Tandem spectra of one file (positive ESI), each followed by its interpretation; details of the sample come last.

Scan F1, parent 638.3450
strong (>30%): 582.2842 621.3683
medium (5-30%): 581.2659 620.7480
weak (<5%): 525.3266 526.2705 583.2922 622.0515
Ion formula probably C33H54NO7P2+. Another ion of the same compound would help confirm this. Much of the strong signal is not assigned to this ion. Retention 47.9 min.

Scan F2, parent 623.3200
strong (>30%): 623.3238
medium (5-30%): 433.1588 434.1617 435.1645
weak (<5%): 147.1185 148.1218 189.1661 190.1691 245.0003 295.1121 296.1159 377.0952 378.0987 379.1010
Likely formula C33H50O7P2 ([M+H]+, ion C33H51O7P2+). What was isolated is the M+2 isotope of that ion. Retention 47.9 min.

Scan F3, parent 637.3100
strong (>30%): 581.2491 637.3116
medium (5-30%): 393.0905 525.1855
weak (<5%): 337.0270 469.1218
Neutral losses: C4H8 to 581.2491. Ranked ion formulas (unconfirmed): C29H49O15+, score 0.37. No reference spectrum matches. Retention 47.9 min.

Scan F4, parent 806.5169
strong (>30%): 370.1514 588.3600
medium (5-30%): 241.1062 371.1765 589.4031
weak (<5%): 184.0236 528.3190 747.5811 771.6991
Likely formula C48H69N3O6 ([M+Na]+, ion C48H69N3NaO6+). Class: Benzene and substituted derivatives. A better scan would help confirm this. Retention 48.0 min.
Annotated peaks: 588.3600 C37H47N3NaO2+
Structure candidates for C48H69N3O6 [M+Na]+, most likely first: Irganox 3114, CC(C)(C)c1cc(Cn2c(=O)n(Cc3cc(C(C)(C)C)c(O)c(C(C)(C)C)c3)c(=O)n(Cc3cc(C(C)(C)C)c(O)c(C(C)(C)C)c3)c2=O)cc(C(C)(C)C)c1O: 0.30; not listed: 0.70

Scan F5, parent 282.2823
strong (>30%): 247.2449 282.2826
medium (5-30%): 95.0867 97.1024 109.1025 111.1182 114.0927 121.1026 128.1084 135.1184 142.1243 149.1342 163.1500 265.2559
A weak lead: FA 18:1 amide, C18H35NO, [M+H]+. Retention 48.0 min.
Annotated peaks: 282.2826 C18H36NO+ (precursor); 265.2559 C18H33O+ (NH3 lost); 247.2449 C18H31+ (H2O + NH3 lost); 149.1342 C11H17+; 142.1243 C8H16NO+; 135.1184 C10H15+; 128.1084 C7H14NO+; 121.1026 C9H13+; 114.0927 C6H12NO+; 111.1182 C8H15+; 109.1025 C8H13+; 97.1024 C7H13+; 95.0867 C7H11+

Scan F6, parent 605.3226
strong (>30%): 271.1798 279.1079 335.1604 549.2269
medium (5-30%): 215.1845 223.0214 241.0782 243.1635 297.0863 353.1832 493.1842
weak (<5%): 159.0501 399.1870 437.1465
[M+H]+ of C33H50O6P2, probably Bis (2,4-di-tert-butylphenyl) pentaerythritol diphosphite, CC(C)(C)c1ccc(OP2OCC3(CO2)COP(Oc2ccc(C(C)(C)C)cc2C(C)(C)C)OC3)c(C(C)(C)C)c1. A better scan would help confirm this. Retention 48.0 min.
Structure candidates for C33H50O6P2 [M+H]+, most likely first: Bis (2,4-di-tert-butylphenyl) pentaerythritol diphosphite, CC(C)(C)c1ccc(OP2OCC3(CO2)COP(Oc2ccc(C(C)(C)C)cc2C(C)(C)C)OC3)c(C(C)(C)C)c1: 0.73; not listed: 0.27

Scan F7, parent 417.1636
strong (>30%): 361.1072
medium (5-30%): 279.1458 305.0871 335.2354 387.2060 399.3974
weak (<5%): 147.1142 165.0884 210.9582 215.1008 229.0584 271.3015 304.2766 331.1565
Composition C19H31O6P2+; not identified further. A better scan would help confirm this. Much of the strong signal is not assigned to this ion. Retention 48.1 min.

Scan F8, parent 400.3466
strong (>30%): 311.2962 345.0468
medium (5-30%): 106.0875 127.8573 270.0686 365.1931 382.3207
Composition C23H46NO4+; not identified further. Retention 48.1 min.

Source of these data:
Source: Mus musculus
Instrument: LTQ Orbitrap Velos
Study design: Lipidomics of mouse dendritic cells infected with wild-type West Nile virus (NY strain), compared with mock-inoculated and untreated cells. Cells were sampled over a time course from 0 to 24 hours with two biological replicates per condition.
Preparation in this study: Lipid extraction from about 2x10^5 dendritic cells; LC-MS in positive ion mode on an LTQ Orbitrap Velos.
Time: 12 h
Treatment: West Nile virus wild type (WNV-NY)
Method: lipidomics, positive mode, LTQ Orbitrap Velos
Material: dendritic cells
Dataset: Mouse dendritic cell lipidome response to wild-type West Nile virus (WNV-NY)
